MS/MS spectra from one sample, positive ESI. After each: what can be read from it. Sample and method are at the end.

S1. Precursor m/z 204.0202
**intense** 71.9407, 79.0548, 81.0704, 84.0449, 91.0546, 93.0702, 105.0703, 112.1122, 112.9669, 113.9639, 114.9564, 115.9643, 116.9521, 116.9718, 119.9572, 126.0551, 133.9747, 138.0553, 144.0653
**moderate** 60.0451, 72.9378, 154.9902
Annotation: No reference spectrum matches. No formula scored well. Retention 343 s.

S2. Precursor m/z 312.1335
**intense** 55.0550 [C4H7+], 57.0706 [C4H9+], 67.0549 [C5H7+], 69.0706 [C5H9+], 71.0861 [C5H11+], 81.0704 [C6H9+], 83.0859 [C6H11+], 85.1015, 91.0546 [C7H7+], 93.0703 [C7H9+], 95.0858 [C7H11+], 97.1017 [C7H13+], 109.1014 [C8H13+], 148.0870 [C8H10N3+], 172.0865 [C10H10N3+], 213.9402, 215.9562, 230.1396, 254.1393, 271.9832, 310.1331, 310.3096
Annotation: Best ion formula, uncertain: C17H18N3O3+. The call may need more than this one scan. Retention 345 s.

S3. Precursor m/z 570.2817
**intense** 67.0548 [C5H7+], 79.0548 [C6H7+], 81.0704 [C6H9+], 86.0969 [C5H12N+], 88.0397 [C3H6NO2+], 91.0547 [C7H7+], 98.9846 [H4O4P+], 124.9999 [C2H6O4P+], 184.0733 [C5H15NO4P+], 385.2726
**moderate** 55.0550 [C4H7+], 57.0706 [C4H9+], 60.0451 [C2H6NO+], 69.0705 [C5H9+], 70.0658 [C4H8N+], 84.0812 [C5H10N+], 93.0703 [C7H9+], 95.0858 [C7H11+], 104.1074 [C5H14NO+], 105.0704 [C8H9+], 106.0501 [C3H8NO3+], 119.0857 [C9H11+]
Annotation: Tentatively the lipid LPS 22:6 (C28H44NO9P, [M+H]+). Retention 345 s.

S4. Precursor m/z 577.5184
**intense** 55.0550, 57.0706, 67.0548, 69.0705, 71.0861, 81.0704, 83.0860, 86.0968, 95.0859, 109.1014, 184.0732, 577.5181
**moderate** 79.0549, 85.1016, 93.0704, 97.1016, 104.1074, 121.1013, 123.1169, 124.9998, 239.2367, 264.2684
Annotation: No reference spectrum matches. No formula scored well. By mass alone: 123.1169 C9H15+, 121.1013 C9H13+, 109.1014 C8H13+, 104.1074 C5H14NO+, 97.1016 C7H13+, 95.0859 C7H11+, 93.0704 C7H9+, 86.0968 C5H12N+, 85.1016 C6H13+, 83.0860 C6H11+, 81.0704 C6H9+, 79.0549 C6H7+, 71.0861 C5H11+, 69.0705 C5H9+, 67.0548 C5H7+, 57.0706 C4H9+, 55.0550 C4H7+. Possible markers: 104.1074 (choline). Retention 346 s.

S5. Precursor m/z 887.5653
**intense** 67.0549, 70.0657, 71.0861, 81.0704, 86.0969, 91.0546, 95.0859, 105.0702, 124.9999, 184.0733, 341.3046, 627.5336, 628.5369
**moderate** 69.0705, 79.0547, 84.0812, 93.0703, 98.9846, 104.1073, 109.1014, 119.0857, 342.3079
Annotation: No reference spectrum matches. No formula scored well. By mass alone: 119.0857 C9H11+, 109.1014 C8H13+, 105.0702 C8H9+, 104.1073 C5H14NO+, 95.0859 C7H11+, 93.0703 C7H9+, 91.0546 C7H7+, 86.0969 C5H12N+, 84.0812 C5H10N+, 81.0704 C6H9+, 79.0547 C6H7+, 71.0861 C5H11+, 70.0657 C4H8N+, 69.0705 C5H9+, 67.0549 C5H7+. Possible markers: 91.0546 (benzyl or tropylium), 84.0812 (lysine or pipecolate immonium), 70.0657 (proline immonium). Retention 346 s.

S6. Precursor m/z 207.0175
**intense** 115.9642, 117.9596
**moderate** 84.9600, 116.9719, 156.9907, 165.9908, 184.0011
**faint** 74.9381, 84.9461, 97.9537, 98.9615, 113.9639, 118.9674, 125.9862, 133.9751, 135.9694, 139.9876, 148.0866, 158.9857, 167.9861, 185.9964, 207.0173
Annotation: Reads as inorganic or metal-containing ion. Retention 346 s.

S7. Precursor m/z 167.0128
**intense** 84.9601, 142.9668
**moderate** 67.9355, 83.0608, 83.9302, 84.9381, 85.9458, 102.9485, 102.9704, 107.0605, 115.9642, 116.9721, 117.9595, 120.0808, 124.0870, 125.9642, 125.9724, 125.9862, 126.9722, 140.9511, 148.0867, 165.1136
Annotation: Reads as inorganic or metal-containing ion. Retention 346 s.

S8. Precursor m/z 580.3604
**intense** 86.0969 [C5H12N+], 124.9999 [C2H6O4P+], 184.0732 [C5H15NO4P+]
**moderate** 55.0550 [C4H7+], 57.0706 [C4H9+], 60.0815 [C3H10N+], 67.0548 [C5H7+], 69.0705 [C5H9+], 81.0704 [C6H9+], 95.0859 [C7H11+], 578.5215, 580.3618 [C28H55NO9P+ (precursor)]
**faint** 70.0657, 71.0735, 71.0862 [C5H11+], 83.0860 [C6H11+], 84.0812, 85.1016, 98.9844 [H4O4P+], 104.1072 [C5H14NO+], 109.1013, 185.0769
Annotation: Likely formula C28H54NO9P ([M+H]+, ion C28H55NO9P+). Likely class: Glycerophospholipids. Retention 346 s.

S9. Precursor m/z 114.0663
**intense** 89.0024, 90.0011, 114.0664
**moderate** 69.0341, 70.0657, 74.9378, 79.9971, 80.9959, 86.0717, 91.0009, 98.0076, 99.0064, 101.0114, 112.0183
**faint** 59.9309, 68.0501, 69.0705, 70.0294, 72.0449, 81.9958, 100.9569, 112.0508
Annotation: Best ion formula, uncertain: C4H8N3O+. The call may need more than this one scan. Some main peaks are unassigned, so the spectrum may be mixed. Retention 347 s.

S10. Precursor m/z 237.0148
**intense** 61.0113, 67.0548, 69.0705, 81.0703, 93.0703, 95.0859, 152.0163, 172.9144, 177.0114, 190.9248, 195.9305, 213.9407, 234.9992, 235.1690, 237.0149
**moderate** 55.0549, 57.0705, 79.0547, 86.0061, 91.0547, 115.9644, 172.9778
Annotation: Likely formula C10H8N2OS2 ([M+H]+, ion C10H9N2OS2+). Retention 347 s.

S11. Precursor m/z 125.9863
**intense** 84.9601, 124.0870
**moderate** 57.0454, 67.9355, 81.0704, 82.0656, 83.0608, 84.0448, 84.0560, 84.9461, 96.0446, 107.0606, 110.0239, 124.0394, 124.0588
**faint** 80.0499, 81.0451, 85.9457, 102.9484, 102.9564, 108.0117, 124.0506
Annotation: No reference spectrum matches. No formula scored well. Retention 347 s.

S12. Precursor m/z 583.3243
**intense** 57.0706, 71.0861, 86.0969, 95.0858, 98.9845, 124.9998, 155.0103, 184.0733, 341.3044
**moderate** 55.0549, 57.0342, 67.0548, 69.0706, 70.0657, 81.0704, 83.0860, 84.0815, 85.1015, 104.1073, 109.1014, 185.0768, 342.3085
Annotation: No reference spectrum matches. No formula scored well. By mass alone: 109.1014 C8H13+, 104.1073 C5H14NO+, 95.0858 C7H11+, 86.0969 C5H12N+, 85.1015 C6H13+, 84.0815 C5H10N+, 83.0860 C6H11+, 81.0704 C6H9+, 71.0861 C5H11+, 70.0657 C4H8N+, 69.0706 C5H9+, 67.0548 C5H7+, 57.0706 C4H9+, 57.0342 C3H5O+, 55.0549 C4H7+. Retention 348 s.

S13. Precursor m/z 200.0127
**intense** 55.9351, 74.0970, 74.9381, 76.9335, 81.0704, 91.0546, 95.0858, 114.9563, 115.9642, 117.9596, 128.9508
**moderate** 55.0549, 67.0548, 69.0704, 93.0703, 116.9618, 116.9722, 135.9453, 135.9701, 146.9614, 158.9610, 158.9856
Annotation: Reads as inorganic or metal-containing ion. Retention 348 s.

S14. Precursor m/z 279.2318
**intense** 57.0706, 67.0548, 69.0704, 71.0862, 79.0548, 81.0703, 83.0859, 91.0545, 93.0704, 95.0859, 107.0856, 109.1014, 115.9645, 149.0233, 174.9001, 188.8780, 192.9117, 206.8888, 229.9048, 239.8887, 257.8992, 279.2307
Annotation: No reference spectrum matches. No formula scored well. By mass alone: 109.1014 C8H13+, 107.0856 C8H11+, 95.0859 C7H11+, 93.0704 C7H9+, 91.0545 C7H7+, 83.0859 C6H11+, 81.0703 C6H9+, 79.0548 C6H7+, 71.0862 C5H11+, 69.0704 C5H9+, 67.0548 C5H7+, 57.0706 C4H9+. Possible markers: 91.0545 (benzyl or tropylium). Retention 349 s.

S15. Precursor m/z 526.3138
**intense** 57.0706 [C4H9+], 67.0548 [C5H7+], 71.0861 [C5H11+], 81.0704 [C6H9+], 86.0968 [C5H12N+], 88.0397 [C3H6NO2+], 95.0860 [C7H11+], 98.9845 [H4O4P+], 104.1073 [C5H14NO+], 106.0501 [C3H8NO3+], 124.9998 [C2H6O4P+], 155.0103 [C3H8O5P+], 184.0733 [C5H15NO4P+], 341.3044 [C21H41O3+], 342.3081, 421.2704
**moderate** 55.0550 [C4H7+], 60.0450 [C2H6NO+], 84.0811 [C5H10N+], 85.1019 [C6H13+], 385.2728 [C18H42O6P+], 524.3725
Annotation: Probably LPS 18:0, C24H48NO9P, as [M+H]+. Retention 350 s.

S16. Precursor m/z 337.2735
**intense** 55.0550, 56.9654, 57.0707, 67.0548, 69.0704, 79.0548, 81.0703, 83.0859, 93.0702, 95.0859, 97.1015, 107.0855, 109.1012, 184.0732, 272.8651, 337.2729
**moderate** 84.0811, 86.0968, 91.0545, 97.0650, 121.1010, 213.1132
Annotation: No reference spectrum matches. No formula scored well. By mass alone: 121.1010 C9H13+, 109.1012 C8H13+, 107.0855 C8H11+, 97.1015 C7H13+, 97.0650 C6H9O+, 95.0859 C7H11+, 93.0702 C7H9+, 91.0545 C7H7+, 86.0968 C5H12N+, 84.0811 C5H10N+, 83.0859 C6H11+, 81.0703 C6H9+, 79.0548 C6H7+, 69.0704 C5H9+, 67.0548 C5H7+, 57.0707 C4H9+, 55.0550 C4H7+. Possible markers: 91.0545 (benzyl or tropylium), 84.0811 (lysine or pipecolate immonium). Retention 350 s.

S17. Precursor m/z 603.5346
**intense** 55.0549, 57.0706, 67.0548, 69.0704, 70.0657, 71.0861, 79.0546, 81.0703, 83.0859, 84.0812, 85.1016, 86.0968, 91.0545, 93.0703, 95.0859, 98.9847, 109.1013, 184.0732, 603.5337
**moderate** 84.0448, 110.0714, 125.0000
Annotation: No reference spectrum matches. No formula scored well. By mass alone: 110.0714 C5H8N3+, 109.1013 C8H13+, 95.0859 C7H11+, 93.0703 C7H9+, 91.0545 C7H7+, 86.0968 C5H12N+, 85.1016 C6H13+, 84.0812 C5H10N+, 84.0448 C4H6NO+, 83.0859 C6H11+, 81.0703 C6H9+, 79.0546 C6H7+, 71.0861 C5H11+, 70.0657 C4H8N+, 69.0704 C5H9+, 67.0548 C5H7+, 57.0706 C4H9+, 55.0549 C4H7+. Possible markers: 110.0714 (histidine immonium), 91.0545 (benzyl or tropylium), 84.0812 (lysine or pipecolate immonium). Retention 350 s.

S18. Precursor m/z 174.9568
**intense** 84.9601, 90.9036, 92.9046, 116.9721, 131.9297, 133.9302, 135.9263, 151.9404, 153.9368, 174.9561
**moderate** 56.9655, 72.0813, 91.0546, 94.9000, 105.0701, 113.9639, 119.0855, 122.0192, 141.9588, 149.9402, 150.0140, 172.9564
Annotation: Reads as inorganic or metal-containing ion. Retention 351 s.

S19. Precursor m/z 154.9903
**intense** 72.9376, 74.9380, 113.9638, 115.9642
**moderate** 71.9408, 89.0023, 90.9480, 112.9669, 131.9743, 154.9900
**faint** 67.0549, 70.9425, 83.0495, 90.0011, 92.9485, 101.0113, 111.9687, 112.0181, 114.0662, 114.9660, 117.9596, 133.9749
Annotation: Reads as inorganic or metal-containing ion. Retention 351 s.

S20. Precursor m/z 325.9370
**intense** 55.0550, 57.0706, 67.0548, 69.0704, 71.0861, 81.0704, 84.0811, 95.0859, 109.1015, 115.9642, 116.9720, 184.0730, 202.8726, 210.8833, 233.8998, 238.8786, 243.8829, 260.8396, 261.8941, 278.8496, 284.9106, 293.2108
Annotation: Reads as inorganic or metal-containing ion. A better scan would help confirm this. Retention 352 s.

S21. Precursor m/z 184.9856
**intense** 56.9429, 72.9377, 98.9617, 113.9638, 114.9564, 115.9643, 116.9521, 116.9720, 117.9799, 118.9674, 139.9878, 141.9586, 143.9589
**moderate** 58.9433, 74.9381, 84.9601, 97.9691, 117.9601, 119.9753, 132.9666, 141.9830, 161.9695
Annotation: Reads as inorganic or metal-containing ion. Retention 352 s.

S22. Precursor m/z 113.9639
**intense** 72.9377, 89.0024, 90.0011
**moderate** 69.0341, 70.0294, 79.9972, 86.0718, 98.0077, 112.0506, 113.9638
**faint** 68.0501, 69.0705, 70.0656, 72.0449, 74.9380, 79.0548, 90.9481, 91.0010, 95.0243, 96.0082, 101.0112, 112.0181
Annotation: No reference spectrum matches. No formula scored well. Retention 353 s.

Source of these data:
Species: Mus musculus
MS platform: Q Exactive
Study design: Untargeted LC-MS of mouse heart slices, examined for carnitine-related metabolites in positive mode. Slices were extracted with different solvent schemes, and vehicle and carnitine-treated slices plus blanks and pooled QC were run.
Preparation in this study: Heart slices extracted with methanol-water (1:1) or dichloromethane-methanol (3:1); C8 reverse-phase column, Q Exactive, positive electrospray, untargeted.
Method: C8 column, positive mode, Q Exactive
Treatment: carnitine
Extract: methanol-water (1:1)
Latitude and longitude as deposited: 35.19 N, 97.44 W
Material: heart slices
Data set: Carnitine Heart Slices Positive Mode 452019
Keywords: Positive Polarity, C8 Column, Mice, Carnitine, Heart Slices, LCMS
